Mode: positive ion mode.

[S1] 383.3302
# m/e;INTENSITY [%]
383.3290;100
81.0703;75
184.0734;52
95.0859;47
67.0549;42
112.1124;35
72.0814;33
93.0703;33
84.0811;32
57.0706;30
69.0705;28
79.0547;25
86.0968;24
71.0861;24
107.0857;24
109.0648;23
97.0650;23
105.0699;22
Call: Fragments with one fitting formula: 112.1124 C7H14N+, 107.0857 C8H11+, 105.0699 C8H9+, 97.0650 C6H9O+, 95.0859 C7H11+, 93.0703 C7H9+, 86.0968 C5H12N+, 84.0811 C5H10N+, 81.0703 C6H9+, 79.0547 C6H7+, 72.0814 C4H10N+, 71.0861 C5H11+, 69.0705 C5H9+, 67.0549 C5H7+, 57.0706 C4H9+. Commonly read as 84.0811 (lysine or pipecolate immonium), though other structures fit. No formula scored well. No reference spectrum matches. tR 5.9 min.

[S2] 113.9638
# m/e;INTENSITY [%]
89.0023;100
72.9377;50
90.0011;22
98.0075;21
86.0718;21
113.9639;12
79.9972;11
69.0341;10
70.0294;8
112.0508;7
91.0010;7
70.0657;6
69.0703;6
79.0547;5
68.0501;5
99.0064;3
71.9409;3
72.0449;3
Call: Reads as inorganic or metal-containing ion. A better scan would help confirm this. tR 5.9 min.

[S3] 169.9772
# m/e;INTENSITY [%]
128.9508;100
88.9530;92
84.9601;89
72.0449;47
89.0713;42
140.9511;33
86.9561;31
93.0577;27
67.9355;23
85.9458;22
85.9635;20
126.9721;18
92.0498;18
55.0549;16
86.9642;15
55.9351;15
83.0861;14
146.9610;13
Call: Reads as inorganic or metal-containing ion. tR 5.9 min.

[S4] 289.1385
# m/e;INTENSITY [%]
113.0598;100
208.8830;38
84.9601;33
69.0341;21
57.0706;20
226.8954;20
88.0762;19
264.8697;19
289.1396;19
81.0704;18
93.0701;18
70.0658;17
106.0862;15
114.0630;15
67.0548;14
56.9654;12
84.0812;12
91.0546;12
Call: Ion formula probably C12H21N2O6+. The call may need more than this one scan. tR 5.9 min.
Assigned peaks: 57.0706: C4H9+ | 67.0548: C5H7+ | 69.0341: C4H5O+ | 70.0658: C4H8N+ | 81.0704: C6H9+ | 84.0812: C5H10N+ | 88.0762: C4H10NO+ | 91.0546: C7H7+ | 93.0701: C7H9+ | 106.0862: C4H12NO2+ | 113.0598: C6H9O2+ | 289.1396: C12H21N2O6+ (precursor)

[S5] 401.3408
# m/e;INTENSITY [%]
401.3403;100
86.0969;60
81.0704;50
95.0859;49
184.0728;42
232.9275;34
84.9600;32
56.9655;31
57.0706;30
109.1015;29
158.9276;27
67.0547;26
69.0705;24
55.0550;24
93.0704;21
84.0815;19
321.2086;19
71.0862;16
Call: Fragments with one fitting formula: 109.1015 C8H13+, 95.0859 C7H11+, 93.0704 C7H9+, 86.0969 C5H12N+, 84.0815 C5H10N+, 81.0704 C6H9+, 71.0862 C5H11+, 69.0705 C5H9+, 67.0547 C5H7+, 57.0706 C4H9+, 55.0550 C4H7+. Commonly read as 84.0815 (lysine or pipecolate immonium), though other structures fit. No formula scored well. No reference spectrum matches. tR 5.9 min.

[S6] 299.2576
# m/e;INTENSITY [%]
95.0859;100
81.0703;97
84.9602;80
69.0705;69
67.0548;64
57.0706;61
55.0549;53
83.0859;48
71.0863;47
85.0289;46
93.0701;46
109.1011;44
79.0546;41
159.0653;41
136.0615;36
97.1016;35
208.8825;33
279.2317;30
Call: Fragments with one fitting formula: 109.1011 C8H13+, 97.1016 C7H13+, 95.0859 C7H11+, 93.0701 C7H9+, 85.0289 C4H5O2+, 83.0859 C6H11+, 81.0703 C6H9+, 79.0546 C6H7+, 71.0863 C5H11+, 69.0705 C5H9+, 67.0548 C5H7+, 57.0706 C4H9+, 55.0549 C4H7+. No formula scored well. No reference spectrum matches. tR 6.0 min.

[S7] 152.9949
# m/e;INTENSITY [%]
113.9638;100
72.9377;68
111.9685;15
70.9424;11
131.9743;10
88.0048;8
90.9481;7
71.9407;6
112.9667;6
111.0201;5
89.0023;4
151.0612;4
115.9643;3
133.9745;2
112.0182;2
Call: Reads as inorganic or metal-containing ion. tR 6.0 min.

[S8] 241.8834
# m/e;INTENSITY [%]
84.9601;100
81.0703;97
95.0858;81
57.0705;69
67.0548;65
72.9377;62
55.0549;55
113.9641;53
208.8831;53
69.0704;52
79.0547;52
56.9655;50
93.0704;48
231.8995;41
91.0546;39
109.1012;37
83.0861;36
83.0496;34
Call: No formula scored well. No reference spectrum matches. tR 6.0 min.

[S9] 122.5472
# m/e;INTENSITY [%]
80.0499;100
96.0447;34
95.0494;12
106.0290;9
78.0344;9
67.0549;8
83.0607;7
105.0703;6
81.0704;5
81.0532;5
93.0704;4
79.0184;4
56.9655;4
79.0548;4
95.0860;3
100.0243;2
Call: No formula scored well. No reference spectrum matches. tR 6.0 min.

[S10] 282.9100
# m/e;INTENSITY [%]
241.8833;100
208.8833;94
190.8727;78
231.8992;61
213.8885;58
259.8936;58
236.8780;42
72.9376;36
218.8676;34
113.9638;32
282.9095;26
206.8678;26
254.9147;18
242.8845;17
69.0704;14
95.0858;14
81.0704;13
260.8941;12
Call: Reads as inorganic or metal-containing ion. tR 6.0 min.

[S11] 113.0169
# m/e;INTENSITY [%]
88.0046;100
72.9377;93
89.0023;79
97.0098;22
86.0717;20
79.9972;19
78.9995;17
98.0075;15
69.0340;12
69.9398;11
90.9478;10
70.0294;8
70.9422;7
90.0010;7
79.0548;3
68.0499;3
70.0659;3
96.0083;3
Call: No formula scored well. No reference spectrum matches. tR 6.0 min.

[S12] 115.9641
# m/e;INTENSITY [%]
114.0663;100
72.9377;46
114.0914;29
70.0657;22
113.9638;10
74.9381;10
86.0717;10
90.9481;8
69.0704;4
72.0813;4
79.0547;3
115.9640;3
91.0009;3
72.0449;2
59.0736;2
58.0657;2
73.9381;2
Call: No formula scored well. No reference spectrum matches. tR 6.0 min.

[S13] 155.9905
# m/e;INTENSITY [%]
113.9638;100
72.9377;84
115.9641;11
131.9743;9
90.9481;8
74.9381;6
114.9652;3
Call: Reads as inorganic or metal-containing ion. tR 6.0 min.

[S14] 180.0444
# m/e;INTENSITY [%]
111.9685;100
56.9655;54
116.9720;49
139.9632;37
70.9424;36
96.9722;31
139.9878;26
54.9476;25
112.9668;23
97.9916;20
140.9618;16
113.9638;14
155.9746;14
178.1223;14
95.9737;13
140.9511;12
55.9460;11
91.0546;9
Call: Reads as inorganic or metal-containing ion. tR 6.0 min.

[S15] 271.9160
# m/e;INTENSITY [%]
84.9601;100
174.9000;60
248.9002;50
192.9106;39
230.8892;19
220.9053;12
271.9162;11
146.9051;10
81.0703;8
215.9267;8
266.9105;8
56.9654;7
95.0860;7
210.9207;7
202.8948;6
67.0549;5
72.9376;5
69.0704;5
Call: Reads as inorganic or metal-containing ion. tR 6.0 min.

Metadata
Organism: Mus musculus
Acquired on: Q Exactive
Study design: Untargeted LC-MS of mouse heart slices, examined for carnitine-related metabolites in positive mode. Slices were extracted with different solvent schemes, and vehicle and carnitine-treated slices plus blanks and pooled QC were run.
Material: heart slices
Extract: methanol-water (1:1)
Method: C8 column, positive mode, Q Exactive
Latitude and longitude as deposited: 35.19 N, 97.44 W
Treatment: carnitine
Data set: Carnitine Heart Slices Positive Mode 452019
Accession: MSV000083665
